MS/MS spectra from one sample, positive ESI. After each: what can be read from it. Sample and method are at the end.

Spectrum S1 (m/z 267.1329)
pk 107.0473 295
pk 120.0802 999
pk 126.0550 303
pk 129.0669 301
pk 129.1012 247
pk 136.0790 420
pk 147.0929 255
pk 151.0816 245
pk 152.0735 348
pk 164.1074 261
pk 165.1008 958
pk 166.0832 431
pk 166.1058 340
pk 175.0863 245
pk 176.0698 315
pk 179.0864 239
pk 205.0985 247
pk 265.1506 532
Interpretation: Losses from the precursor: C3H9NO2 to 176.0698. Retention time: 1.1 min.

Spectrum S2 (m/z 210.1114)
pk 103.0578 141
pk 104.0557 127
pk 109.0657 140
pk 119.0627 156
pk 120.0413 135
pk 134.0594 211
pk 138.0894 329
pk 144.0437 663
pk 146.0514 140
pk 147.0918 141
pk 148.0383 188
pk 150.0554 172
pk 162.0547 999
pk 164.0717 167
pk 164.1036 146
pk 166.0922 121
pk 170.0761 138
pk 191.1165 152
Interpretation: Tentative composition C11H16NO3+. Retention time: 1.1 min.
Ranked candidates for C11H15NO3 [M+H]+: p-Lactophenetide, CCOc1ccc(NC(=O)C(C)O)cc1: 0.25 | methyl 3-(dimethylamino)-4-methoxybenzoate, COC(=O)c1ccc(OC)c(N(C)C)c1: 0.07 | other: 0.68
Assigned peaks: 164.0717: C9H10NO2+ loss of C2H6O | 162.0547: C9H8NO2+ loss of C2H8O | 150.0554: C8H8NO2+ loss of C3H8O | 148.0383: C8H6NO2+ loss of C3H10O | 144.0437: C9H6NO+ loss of C2H10O2 | 134.0594: C8H8NO+ loss of C3H8O2 | 109.0657: C7H9O+

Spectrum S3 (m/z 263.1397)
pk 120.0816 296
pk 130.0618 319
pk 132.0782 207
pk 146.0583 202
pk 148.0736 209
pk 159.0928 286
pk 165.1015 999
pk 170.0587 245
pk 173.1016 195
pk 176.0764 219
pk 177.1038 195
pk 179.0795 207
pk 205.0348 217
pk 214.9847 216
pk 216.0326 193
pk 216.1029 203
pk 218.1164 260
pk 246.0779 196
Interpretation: Tentative formulas, best first: C14H19N2O3+ 0.45. Losses from the precursor: CH3NO to 218.1164. Retention time: 1.2 min.

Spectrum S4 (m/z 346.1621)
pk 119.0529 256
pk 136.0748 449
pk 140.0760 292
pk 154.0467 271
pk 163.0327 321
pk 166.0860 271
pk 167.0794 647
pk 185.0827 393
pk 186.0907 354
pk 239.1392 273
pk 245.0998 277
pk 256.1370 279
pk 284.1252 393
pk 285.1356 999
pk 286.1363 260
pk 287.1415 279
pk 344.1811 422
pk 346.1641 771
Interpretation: Tentative composition C19H24NO5+. A better scan would help confirm this. Retention time: 1.2 min.
Assigned peaks: 346.1641: C19H24NO5+ precursor | 284.1252: C17H18NO3+ loss of C2H6O2 | 186.0907: C12H12NO+ | 185.0827: C9H13O4+ | 166.0860: C9H12NO2+ | 136.0748: C8H10NO+

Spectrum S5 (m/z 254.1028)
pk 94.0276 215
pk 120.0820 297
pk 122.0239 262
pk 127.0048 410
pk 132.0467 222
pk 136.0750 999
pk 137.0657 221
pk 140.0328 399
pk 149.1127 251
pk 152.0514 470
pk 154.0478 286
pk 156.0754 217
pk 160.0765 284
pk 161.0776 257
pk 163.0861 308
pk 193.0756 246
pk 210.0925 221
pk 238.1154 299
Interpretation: Tentative composition C12H16NO5+. A better scan would help confirm this. Much of the strong signal is not assigned to this ion. Retention time: 1.2 min.

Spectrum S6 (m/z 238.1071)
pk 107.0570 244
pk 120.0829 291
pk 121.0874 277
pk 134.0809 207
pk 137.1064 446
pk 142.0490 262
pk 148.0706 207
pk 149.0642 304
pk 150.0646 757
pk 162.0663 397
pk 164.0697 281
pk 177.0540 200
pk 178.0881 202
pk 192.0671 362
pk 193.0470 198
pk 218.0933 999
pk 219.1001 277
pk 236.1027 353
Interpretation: Losses from the precursor: C2H6O to 192.0671, C2H4O2 to 178.0881. Low-mass fragments fit 134.0809 C5H12NO3+. Retention time: 1.3 min.

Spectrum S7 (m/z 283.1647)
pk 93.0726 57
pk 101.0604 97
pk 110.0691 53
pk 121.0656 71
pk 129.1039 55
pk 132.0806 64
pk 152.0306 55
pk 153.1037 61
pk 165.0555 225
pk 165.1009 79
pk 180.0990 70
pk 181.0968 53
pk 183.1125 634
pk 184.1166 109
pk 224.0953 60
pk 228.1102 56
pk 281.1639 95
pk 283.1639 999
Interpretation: Tentative composition C14H23N2O4+. This ion alone may not settle the call. Retention time: 1.3 min.
Assigned peaks: 283.1639: C14H23N2O4+ precursor | 183.1125: C9H15N2O2+ | 181.0968: C9H13N2O2+ | 165.1009: C9H13N2O+ | 165.0555: C9H9O3+ | 153.1037: C8H13N2O+ | 132.0806: C9H10N+ | 129.1039: C6H13N2O+ | 121.0656: C8H9O+ | 101.0604: C5H9O2+

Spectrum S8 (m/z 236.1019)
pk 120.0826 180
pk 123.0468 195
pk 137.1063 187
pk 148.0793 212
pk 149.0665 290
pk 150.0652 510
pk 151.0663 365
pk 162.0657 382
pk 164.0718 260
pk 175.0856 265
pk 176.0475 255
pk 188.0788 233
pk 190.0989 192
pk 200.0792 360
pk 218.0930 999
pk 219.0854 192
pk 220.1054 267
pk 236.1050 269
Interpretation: C11H14N3O3+; most likely C11H13N3O3 as [M+H]+. No structure assigned. Likely class: Carboxylic acids and derivatives. A better scan would help confirm this. Retention time: 1.4 min.
Ranked candidates for C11H13N3O3 [M+H]+: O=C(O)CCCNc1nc2ccc(O)cc2[nH]1 (in silico): 0.16 | other: 0.84
Assigned peaks: 236.1050: C11H14N3O3+ precursor | 218.0930: C11H12N3O2+ loss of H2O | 190.0989: C10H12N3O+ loss of CH2O2 | 175.0856: C10H11N2O+ loss of CH3NO2 | 164.0718: C9H10NO2+ loss of C2H4N2O | 162.0657: C8H8N3O+ loss of C3H6O2 | 150.0652: C7H8N3O+ loss of C4H6O2 | 137.1063: C8H13N2+ loss of C3HNO3 | 120.0826: C8H10N+

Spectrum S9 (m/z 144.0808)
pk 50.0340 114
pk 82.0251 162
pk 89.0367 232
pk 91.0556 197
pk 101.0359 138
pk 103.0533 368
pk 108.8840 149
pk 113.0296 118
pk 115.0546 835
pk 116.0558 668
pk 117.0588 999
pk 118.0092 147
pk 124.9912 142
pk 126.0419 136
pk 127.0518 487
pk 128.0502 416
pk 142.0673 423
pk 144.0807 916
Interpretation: Composition C10H10N+; not identified further. Retention time: 1.4 min.

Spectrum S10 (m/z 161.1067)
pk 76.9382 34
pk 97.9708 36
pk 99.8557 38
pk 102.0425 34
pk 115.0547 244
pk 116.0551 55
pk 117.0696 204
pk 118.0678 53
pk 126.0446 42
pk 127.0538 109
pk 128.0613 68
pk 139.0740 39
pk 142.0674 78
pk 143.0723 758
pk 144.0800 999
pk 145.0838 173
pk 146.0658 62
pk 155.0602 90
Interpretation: [M+H]+ of C10H12N2, probably Tryptamine, NCCc1c[nH]c2ccccc12. Likely class: Indoles and derivatives. A better scan would help confirm this. Retention time: 1.4 min.
Ranked candidates for C10H12N2 [M+H]+: Tryptamine, NCCc1c[nH]c2ccccc12: 0.78 | other: 0.22
Assigned peaks: 144.0800: C10H10N+ loss of NH3 | 117.0696: C9H9+ loss of CH4N2 | 115.0547: C9H7+ loss of CH6N2

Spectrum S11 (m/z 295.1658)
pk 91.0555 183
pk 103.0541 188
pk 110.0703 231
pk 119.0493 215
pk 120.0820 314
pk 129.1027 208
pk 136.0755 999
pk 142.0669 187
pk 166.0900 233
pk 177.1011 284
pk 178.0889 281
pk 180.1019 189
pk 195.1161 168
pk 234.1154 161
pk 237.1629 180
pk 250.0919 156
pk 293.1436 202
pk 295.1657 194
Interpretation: C15H23N2O4+; most likely C15H22N2O4 as [M+H]+. No structure assigned. Retention time: 1.5 min.
Assigned peaks: 295.1657: C15H23N2O4+ precursor | 177.1011: C10H13N2O+ | 142.0669: C10H8N+ | 136.0755: C8H10NO+ | 129.1027: C6H13N2O+ | 120.0820: C8H10N+ | 119.0493: C8H7O+ | 103.0541: C8H7+ | 91.0555: C7H7+

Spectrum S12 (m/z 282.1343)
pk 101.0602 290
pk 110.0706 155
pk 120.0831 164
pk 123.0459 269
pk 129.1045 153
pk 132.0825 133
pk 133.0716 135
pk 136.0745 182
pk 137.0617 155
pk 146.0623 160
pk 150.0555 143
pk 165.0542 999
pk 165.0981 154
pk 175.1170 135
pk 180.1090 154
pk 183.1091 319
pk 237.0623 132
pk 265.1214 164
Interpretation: Tentative composition C14H20NO5+. Retention time: 1.5 min.
Ranked candidates for C14H19NO5 [M+H]+: CC(C)(C)OC(=O)NC(Cc1ccc(O)cc1)C(=O)O: 0.14 | COc1ccc(C(NC(=O)OC(C)(C)C)C(=O)O)cc1: 0.05 | COc1ccccc1C(NC(=O)OC(C)(C)C)C(=O)O: 0.05 | other: 0.76
Assigned peaks: 165.0542: C9H9O3+ | 150.0555: C8H8NO2+ | 136.0745: C8H10NO+ | 132.0825: C9H10N+ | 123.0459: C7H7O2+ | 101.0602: C5H9O2+

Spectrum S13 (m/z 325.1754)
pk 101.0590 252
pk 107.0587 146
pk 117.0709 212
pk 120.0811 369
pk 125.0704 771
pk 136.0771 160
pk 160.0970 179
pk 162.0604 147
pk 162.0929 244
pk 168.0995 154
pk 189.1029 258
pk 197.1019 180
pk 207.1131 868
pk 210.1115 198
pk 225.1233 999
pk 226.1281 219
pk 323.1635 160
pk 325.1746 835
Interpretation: Tentative composition C16H25N2O5+. Retention time: 1.5 min.
Assigned peaks: 325.1746: C16H25N2O5+ precursor | 225.1233: C11H17N2O3+ | 210.1115: C11H16NO3+ | 207.1131: C11H15N2O2+ | 189.1029: C11H13N2O+ | 162.0929: C10H12NO+ | 160.0970: C7H14NO3+ | 136.0771: C8H10NO+ | 125.0704: C6H9N2O+ | 120.0811: C8H10N+ | 117.0709: C9H9+ | 107.0587: C6H7N2+ | 101.0590: C5H9O2+

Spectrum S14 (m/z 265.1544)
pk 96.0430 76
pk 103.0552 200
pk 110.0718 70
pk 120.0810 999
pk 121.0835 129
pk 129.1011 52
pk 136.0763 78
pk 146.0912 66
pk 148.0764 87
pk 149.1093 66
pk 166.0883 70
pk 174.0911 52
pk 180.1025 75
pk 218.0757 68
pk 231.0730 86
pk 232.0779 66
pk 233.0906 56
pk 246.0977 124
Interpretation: C14H21N2O3+; most likely C14H20N2O3 as [M+H]+. No structure assigned. Retention time: 1.6 min.
Assigned peaks: 174.0911: C11H12NO+ loss of C3H9NO2 | 166.0883: C9H12NO2+ loss of C5H9NO | 148.0764: C9H10NO+ | 136.0763: C8H10NO+ | 129.1011: C6H13N2O+ | 120.0810: C8H10N+ | 103.0552: C8H7+ | 96.0430: C5H6NO+

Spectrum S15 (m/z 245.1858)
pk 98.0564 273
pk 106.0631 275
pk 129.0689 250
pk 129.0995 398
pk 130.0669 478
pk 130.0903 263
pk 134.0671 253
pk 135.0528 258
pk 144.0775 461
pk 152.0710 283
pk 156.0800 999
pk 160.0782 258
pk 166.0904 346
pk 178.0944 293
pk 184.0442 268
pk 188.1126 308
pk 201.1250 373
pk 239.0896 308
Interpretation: Tentative formulas, best first: C12H25N2O3+ 0.12. Retention time: 1.6 min.

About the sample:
Species: Homo sapiens
Mass spectrometer: maXis
Study design: MS/MS data were collected from human stool samples in a time course study.
This injection: method: maXis instrument, MS/MS; material: stool
Study: Human Stool Study from Human Stool
Accession: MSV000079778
